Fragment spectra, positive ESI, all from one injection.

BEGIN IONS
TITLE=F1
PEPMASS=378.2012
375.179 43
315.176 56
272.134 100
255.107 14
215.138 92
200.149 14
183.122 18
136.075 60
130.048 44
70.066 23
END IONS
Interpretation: Ion formula C19H28N3O5+; adduct and structure open. This scan alone may not settle the call. RT 2.9 min.

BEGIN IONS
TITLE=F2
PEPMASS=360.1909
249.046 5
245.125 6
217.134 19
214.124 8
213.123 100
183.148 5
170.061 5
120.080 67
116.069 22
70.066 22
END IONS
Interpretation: Likely Phe-Pro-Pro, NC(Cc1ccccc1)C(=O)N1CCCC1C(=O)N1CCCC1C(=O)O or a close isomer (C19H25N3O4, [M+H]+). Class: Polypeptides. Estimated probability 0.72. RT 2.9 min.
Possible structures for C19H25N3O4 [M+H]+ (probability): Phe-Pro-Pro, NC(Cc1ccccc1)C(=O)N1CCCC1C(=O)N1CCCC1C(=O)O: 72%; other: 28%
Annotated peaks: 120.080 = C8H10N+; 170.061 = C11H8NO+; 183.148 = C10H19N2O+; 213.123 = C10H17N2O3+; 217.134 = C13H17N2O+

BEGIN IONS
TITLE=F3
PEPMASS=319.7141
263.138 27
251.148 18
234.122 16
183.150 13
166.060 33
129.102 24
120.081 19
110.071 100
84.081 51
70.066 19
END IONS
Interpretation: Low-mass fragments fit 110.071 C5H8N3+, 84.081 C5H10N+. Formula: undetermined. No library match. RT 2.9 min.

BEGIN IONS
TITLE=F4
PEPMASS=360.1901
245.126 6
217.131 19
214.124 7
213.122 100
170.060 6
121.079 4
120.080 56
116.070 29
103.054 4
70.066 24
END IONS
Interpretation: Likely Phe-Pro-Pro, NC(Cc1ccccc1)C(=O)N1CCCC1C(=O)N1CCCC1C(=O)O or a close isomer (C19H25N3O4, [M+H]+). Class: Polypeptides. Estimated probability 0.73. RT 3.0 min.
Possible structures for C19H25N3O4 [M+H]+ (probability): Phe-Pro-Pro, NC(Cc1ccccc1)C(=O)N1CCCC1C(=O)N1CCCC1C(=O)O: 73%; other: 27%
Annotated peaks: 116.070 = C5H10NO2+; 120.080 = C8H10N+; 170.060 = C11H8NO+; 213.122 = C10H17N2O3+

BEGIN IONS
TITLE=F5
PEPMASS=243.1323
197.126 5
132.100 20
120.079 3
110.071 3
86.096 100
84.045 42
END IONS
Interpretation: Low-mass fragments fit 86.096 C5H12N+, 84.045 C4H6NO+. Formula: undetermined. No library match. RT 3.0 min.

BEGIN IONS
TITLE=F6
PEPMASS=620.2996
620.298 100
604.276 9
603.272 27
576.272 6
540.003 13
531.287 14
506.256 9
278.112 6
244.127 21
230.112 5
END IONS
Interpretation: C26H43N7NaO9+; most likely C26H43N7O9 as [M+Na]+. No structure assigned. Class: Polypeptides. This ion alone may not settle the call. Estimated probability 0.86. RT 3.0 min.
Annotated peaks: 230.112 = C8H13N7Na+; 576.272 = C24H39N7NaO8+; 603.272 = C26H40N6NaO9+; 620.298 = precursor

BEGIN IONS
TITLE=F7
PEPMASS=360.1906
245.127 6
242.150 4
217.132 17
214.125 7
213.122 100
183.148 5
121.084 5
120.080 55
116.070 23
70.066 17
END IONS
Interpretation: Likely Phe-Pro-Pro, NC(Cc1ccccc1)C(=O)N1CCCC1C(=O)N1CCCC1C(=O)O or a close isomer (C19H25N3O4, [M+H]+). Class: Polypeptides. Estimated probability 0.74. RT 3.0 min.
Possible structures for C19H25N3O4 [M+H]+ (probability): Phe-Pro-Pro, NC(Cc1ccccc1)C(=O)N1CCCC1C(=O)N1CCCC1C(=O)O: 74%; other: 26%
Annotated peaks: 70.066 = C4H8N+; 116.070 = C5H10NO2+; 120.080 = C8H10N+; 183.148 = C10H19N2O+; 213.122 = C10H17N2O3+; 217.132 = C13H17N2O+; 242.150 = C11H20N3O3+

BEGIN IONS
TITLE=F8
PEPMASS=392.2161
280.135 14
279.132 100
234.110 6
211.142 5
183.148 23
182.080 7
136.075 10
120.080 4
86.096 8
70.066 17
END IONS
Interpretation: Ion formula C20H30N3O5+; adduct and structure open. RT 3.1 min.

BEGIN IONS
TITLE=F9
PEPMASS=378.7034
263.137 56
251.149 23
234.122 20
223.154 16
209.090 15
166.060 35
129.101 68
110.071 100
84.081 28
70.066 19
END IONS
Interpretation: Low-mass fragments fit 110.071 C5H8N3+, 84.081 C5H10N+. Formula: undetermined. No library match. RT 3.2 min.

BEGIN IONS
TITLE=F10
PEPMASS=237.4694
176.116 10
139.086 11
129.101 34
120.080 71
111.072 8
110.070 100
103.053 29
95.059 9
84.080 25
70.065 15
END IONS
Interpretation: Formula: undetermined. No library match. RT 3.2 min.

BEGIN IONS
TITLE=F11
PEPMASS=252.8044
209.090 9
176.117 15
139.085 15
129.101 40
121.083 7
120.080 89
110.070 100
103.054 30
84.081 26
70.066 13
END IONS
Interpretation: Formula: undetermined. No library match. RT 3.2 min.

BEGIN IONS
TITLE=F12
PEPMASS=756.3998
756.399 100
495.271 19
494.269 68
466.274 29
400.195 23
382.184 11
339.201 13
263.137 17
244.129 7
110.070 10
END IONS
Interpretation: C36H54N9O9+; most likely C36H53N9O9 as [M+H]+. No structure assigned. Estimated probability 0.78. RT 3.2 min.
Possible structures for C36H53N9O9 [M+H]+ (probability): CCC(C)C(NC(=O)C(CCCCN)NC(=O)C(N)CC(=O)O)C(=O)NC(Cc1cnc[nH]1)C(=O)N1CCCC1C(=O)NC(Cc1ccccc1)C(=O)O: 35%; CC(C)CC(NC(=O)C(CCCCN)NC(=O)C(N)CC(=O)O)C(=O)NC(Cc1cnc[nH]1)C(=O)N1CCCC1C(=O)NC(Cc1ccccc1)C(=O)O (in silico): 3%; other: 62%
Annotated peaks: 244.129 = C10H18N3O4+; 263.137 = C10H15N8O+; 400.195 = C19H30NO8+; 756.399 = precursor

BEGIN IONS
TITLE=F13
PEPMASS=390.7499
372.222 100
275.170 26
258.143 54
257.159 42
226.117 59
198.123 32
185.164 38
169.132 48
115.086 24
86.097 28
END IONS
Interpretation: Low-mass fragments fit 115.086 C5H11N2O+, 86.097 C5H12N+. Formula: undetermined. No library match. RT 3.2 min.

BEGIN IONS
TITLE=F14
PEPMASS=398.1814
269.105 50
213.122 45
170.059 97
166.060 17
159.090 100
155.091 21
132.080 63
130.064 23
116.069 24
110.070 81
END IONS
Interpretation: Formula: undetermined. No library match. RT 3.2 min.

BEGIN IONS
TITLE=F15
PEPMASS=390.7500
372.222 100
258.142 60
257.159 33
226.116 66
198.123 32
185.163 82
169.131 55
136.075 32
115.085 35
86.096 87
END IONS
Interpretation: Low-mass fragments fit 136.075 C8H10NO+, 86.096 C5H12N+. Formula: undetermined. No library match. RT 3.2 min.

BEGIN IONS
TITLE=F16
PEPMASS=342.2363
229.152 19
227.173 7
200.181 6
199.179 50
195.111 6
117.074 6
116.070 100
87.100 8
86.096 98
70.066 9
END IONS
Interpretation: Low-mass fragments fit 86.096 C5H12N+. Formula: undetermined. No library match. RT 3.3 min.

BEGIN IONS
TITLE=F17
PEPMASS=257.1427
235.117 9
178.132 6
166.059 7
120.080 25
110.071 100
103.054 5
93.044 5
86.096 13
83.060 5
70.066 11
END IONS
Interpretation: Low-mass fragments fit 120.080 C8H10N+, 110.071 C5H8N3+, 86.096 C5H12N+, 83.060 C4H7N2+. Formula: undetermined. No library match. RT 3.3 min.

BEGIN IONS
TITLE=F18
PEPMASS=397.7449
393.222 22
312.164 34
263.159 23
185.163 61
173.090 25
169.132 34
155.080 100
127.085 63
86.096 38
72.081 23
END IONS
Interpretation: Low-mass fragments fit 86.096 C5H12N+, 72.081 C4H10N+. Formula: undetermined. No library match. RT 3.4 min.

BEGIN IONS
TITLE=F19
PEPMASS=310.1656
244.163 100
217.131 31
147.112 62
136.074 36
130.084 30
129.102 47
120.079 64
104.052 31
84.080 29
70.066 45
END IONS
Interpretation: Low-mass fragments fit 129.102 C6H13N2O+, 84.080 C5H10N+. Formula: undetermined. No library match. RT 3.4 min.

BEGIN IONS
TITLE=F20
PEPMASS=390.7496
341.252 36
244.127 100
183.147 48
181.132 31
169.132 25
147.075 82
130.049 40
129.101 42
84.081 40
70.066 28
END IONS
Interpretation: Low-mass fragments fit 84.081 C5H10N+, 70.066 C4H8N+. Formula: undetermined. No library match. RT 3.4 min.

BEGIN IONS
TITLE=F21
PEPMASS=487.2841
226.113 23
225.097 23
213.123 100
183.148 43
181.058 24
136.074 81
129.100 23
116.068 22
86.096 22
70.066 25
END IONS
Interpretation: Low-mass fragments fit 86.096 C5H12N+. Formula: undetermined. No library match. RT 3.5 min.

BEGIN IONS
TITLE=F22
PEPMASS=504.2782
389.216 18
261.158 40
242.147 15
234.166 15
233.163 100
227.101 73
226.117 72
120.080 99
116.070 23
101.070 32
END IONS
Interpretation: Tentative composition C23H39N5NaO6+. This ion alone may not settle the call. Estimated probability 0.73. RT 3.5 min.
Annotated peaks: 101.070 = C4H9N2O+; 116.070 = C5H10NO2+; 227.101 = C8H13N5O3+•; 242.147 = C9H21N3NaO3+

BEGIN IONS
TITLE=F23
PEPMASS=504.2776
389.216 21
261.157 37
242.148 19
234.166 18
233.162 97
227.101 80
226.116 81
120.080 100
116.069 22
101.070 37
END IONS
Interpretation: Low-mass fragments fit 101.070 C4H9N2O+. Formula: undetermined. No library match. RT 3.5 min.

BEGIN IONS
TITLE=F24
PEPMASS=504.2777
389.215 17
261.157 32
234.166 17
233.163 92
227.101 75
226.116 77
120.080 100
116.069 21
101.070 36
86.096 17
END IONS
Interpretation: Low-mass fragments fit 86.096 C5H12N+. Formula: undetermined. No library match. RT 3.6 min.

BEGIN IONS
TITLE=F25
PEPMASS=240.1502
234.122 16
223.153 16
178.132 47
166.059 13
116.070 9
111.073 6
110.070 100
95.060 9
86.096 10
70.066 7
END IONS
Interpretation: Low-mass fragments fit 95.060 C5H7N2+, 86.096 C5H12N+. Formula: undetermined. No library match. RT 3.6 min.

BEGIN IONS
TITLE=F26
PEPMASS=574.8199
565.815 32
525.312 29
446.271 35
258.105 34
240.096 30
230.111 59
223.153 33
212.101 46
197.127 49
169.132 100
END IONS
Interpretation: Formula: undetermined. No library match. RT 3.7 min.

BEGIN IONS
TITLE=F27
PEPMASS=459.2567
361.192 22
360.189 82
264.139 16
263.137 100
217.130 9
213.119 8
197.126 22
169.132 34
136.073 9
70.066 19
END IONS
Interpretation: Formula: undetermined. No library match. RT 3.7 min.

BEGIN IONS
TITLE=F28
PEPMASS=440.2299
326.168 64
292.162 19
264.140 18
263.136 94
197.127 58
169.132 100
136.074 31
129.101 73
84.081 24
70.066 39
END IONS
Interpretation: Low-mass fragments fit 84.081 C5H10N+, 70.066 C4H8N+. Formula: undetermined. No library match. RT 3.8 min.

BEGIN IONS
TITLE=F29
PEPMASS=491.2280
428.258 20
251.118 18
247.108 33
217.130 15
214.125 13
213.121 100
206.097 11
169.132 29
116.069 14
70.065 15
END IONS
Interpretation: Low-mass fragments fit 70.065 C4H8N+. Formula: undetermined. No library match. RT 3.8 min.

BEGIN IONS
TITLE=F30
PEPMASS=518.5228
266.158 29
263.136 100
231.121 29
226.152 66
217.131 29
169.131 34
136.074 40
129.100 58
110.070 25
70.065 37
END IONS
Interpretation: Low-mass fragments fit 70.065 C4H8N+. Formula: undetermined. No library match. RT 3.9 min.

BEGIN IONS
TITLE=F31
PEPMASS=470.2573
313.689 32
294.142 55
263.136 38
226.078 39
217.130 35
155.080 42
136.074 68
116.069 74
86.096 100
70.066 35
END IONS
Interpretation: Low-mass fragments fit 70.066 C4H8N+. Formula: undetermined. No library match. RT 3.9 min.

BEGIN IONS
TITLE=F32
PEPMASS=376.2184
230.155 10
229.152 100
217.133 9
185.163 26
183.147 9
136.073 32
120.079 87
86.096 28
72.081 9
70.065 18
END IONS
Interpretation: Low-mass fragments fit 86.096 C5H12N+, 72.081 C4H10N+, 70.065 C4H8N+. Formula: undetermined. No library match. RT 4.0 min.

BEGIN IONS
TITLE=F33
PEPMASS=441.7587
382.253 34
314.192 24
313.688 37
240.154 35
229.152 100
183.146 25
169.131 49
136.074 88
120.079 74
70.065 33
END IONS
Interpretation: Low-mass fragments fit 70.065 C4H8N+. Formula: undetermined. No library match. RT 4.1 min.

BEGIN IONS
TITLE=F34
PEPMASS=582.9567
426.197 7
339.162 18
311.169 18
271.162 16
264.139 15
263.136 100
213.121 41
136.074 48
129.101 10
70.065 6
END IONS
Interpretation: Low-mass fragments fit 70.065 C4H8N+. Formula: undetermined. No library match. RT 4.1 min.

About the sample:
Source given for the study: food fermentation metagenome
Mass spectrometer: maXis
Study design: Untargeted metabolomics of a wide range of commercial cheeses from the Global FoodOmics project, extracted with ethanol. The design compares cheese types and styles, with blanks and standards as controls.
Preparation in this study: Standard ethanol extraction; C18 reversed-phase UHPLC on a Bruker maXis Impact, positive polarity LC-MS/MS.
This injection: extract: ethanol; food category: Cheese_goat_semi_hard_or_soft; material: natural cheese; method: C18 RP-UHPLC, positive, maXis Impact
Data set: GFOP - Food - Plate7 cheese
